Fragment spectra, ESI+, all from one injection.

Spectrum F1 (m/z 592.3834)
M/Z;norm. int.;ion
131.084;88;C10H11+
133.101;58;C10H13+
147.115;147;
149.096;138;C10H13O+
157.100;119;C12H13+
171.117;62;C13H15+
253.194;493;C19H25+
254.196;99;
255.209;167;C19H27+
271.204;149;C19H27O+
272.206;63;
273.218;69;
395.299;50;C20H43O7+ loss of C13H11NO
433.259;256;C25H37O6+ loss of C8H17NO2
434.267;53;
435.270;153;
546.353;49;
574.372;999;C33H52NO7+ loss of H2O
575.372;439;
576.386;402;
577.386;209;
592.386;254;C33H54NO8+ (precursor)
Ion C33H54NO8+, likely [M+H]+ of C33H53NO8; structure open. Class: Steroids and steroid derivatives. Elutes at 2.8 min.

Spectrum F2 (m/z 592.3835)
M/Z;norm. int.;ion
121.100;37;
131.084;51;C10H11+
133.102;25;
135.115;42;
143.084;36;
145.049;34;
147.116;87;C11H15+
149.096;66;C10H13O+
157.100;37;
158.102;26;
159.117;58;C12H15+
161.131;78;
163.114;43;
166.118;24;
171.117;69;C13H15+
173.130;30;
225.159;29;
253.194;526;C19H25+
254.198;128;
255.210;212;C19H27+
256.217;43;
271.205;145;C19H27O+
273.217;94;
395.305;26;
433.256;94;C25H37O6+ loss of C8H17NO2
434.262;60;
435.273;92;C25H39O6+ loss of C8H15NO2
436.279;60;
545.345;79;C32H49O7+ loss of CH5NO
546.346;31;
547.362;39;
574.372;999;C33H52NO7+ loss of H2O
575.375;380;
576.385;499;
577.388;249;
592.383;258;C33H54NO8+ (precursor)
Ion C33H54NO8+, likely [M+H]+ of C33H53NO8; structure open. Class: Steroids and steroid derivatives. Elutes at 2.8 min.

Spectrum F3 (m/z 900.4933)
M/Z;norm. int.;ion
129.055;75;C6H9O3+
376.303;52;C20H42NO5+
394.308;70;
412.320;47;C27H42NO2+
430.332;48;C27H44NO3+
864.473;51;C45H70NO15+ loss of 2 H2O
882.491;84;C45H72NO16+ loss of H2O
900.494;999;C45H74NO17+ (precursor)
Ion C45H74NO17+, likely [M+H]+ of C45H73NO17; structure open. Class: Steroids and steroid derivatives. Elutes at 3.0 min.

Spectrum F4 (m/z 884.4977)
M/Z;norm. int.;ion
114.092;42;C6H12NO+
126.130;33;
129.053;43;
215.175;37;
251.180;31;C19H23+
392.293;112;C27H38NO+
393.298;37;
394.314;35;C20H44NO6+
410.302;89;
411.309;40;C24H43O5+
412.305;37;C23H42NO5+
428.316;50;C27H42NO3+
429.316;36;C31H41O+
430.326;34;
590.372;40;
718.420;38;
736.421;46;C39H62NO12+ loss of C6H12O4
848.465;35;
864.478;136;
865.473;82;
866.485;66;C45H72NO15+ loss of H2O
882.486;151;
884.496;999;C45H74NO16+ (precursor)
Ion C45H74NO16+, likely [M+H]+ of C45H73NO16; structure open. Class: Steroids and steroid derivatives. Elutes at 3.0 min.
Candidates for C45H73NO16 [M+H]+, with the chance of each: CC1CCC2(NC1)OC1CC3C4CC=C5CC(OC6OC(CO)C(OC7OC(C)C(O)C(O)C7O)C(O)C6OC6OC(C)C(O)C(O)C6O)CCC5(C)C4CC(O)C3(C)C1C2C 12% | CC1CCC2(NC1)OC1CC3C4CC=C5CC(OC6OC(CO)C(O)C(O)C6OC6OC(C)C(OC7OC(C)C(O)C(O)C7O)C(O)C6O)CCC5(C)C4CC(O)C3(C)C1C2C 6% | CC1CCC2(NC1)OC1CC3C4CC=C5CC(OC6OC(CO)C(O)C(OC7OC(C)C(O)C(O)C7O)C6OC6OC(C)C(O)C(O)C6O)CCC5(C)C4CC(O)C3(C)C1C2C (in silico) 4% | other 78%

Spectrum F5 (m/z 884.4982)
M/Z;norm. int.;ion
114.093;34;
129.055;23;C6H9O3+
168.139;24;C10H18NO+
376.304;24;C20H42NO5+
392.289;22;
394.308;34;
410.304;24;C27H40NO2+
412.319;25;C27H42NO2+
413.325;21;C24H45O5+
428.314;22;C27H42NO3+
864.469;35;
865.474;37;
866.487;31;C45H72NO15+ loss of H2O
867.487;21;
882.484;69;
884.500;999;C45H74NO16+ (precursor)
Best ion formula, uncertain: C45H74NO16+. Class: Steroids and steroid derivatives. Elutes at 3.0 min.
Candidates for C45H73NO16 [M+H]+, with the chance of each: CC1CCC2(NC1)OC1CC3C4CC=C5CC(OC6OC(CO)C(OC7OC(C)C(O)C(O)C7O)C(O)C6OC6OC(C)C(O)C(O)C6O)CCC5(C)C4CC(O)C3(C)C1C2C 7% | CC1CCC2(NC1)OC1CC3C4CC=C5CC(OC6OC(CO)C(O)C(O)C6OC6OC(C)C(OC7OC(C)C(O)C(O)C7O)C(O)C6O)CCC5(C)C4CC(O)C3(C)C1C2C 6% | other 87%

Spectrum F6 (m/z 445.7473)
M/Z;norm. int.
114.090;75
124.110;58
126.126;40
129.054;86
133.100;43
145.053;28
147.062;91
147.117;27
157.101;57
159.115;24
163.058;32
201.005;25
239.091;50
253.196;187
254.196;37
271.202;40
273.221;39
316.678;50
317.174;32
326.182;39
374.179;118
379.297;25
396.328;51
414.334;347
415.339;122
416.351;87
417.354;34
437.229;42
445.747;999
Low-mass fragments fit 157.101 C12H13+, 147.117 C11H15+. Elutes at 3.5 min.

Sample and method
Sample origin: Solanum umbelliferum
Instrument: maXis
Preparation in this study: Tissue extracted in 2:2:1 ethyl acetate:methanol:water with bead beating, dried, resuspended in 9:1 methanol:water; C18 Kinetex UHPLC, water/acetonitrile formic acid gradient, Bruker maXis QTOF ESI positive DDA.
Sample: method: maXis QTOF, C18, positive mode; material: stem
Study: 3D Nightshade MaXis
Repository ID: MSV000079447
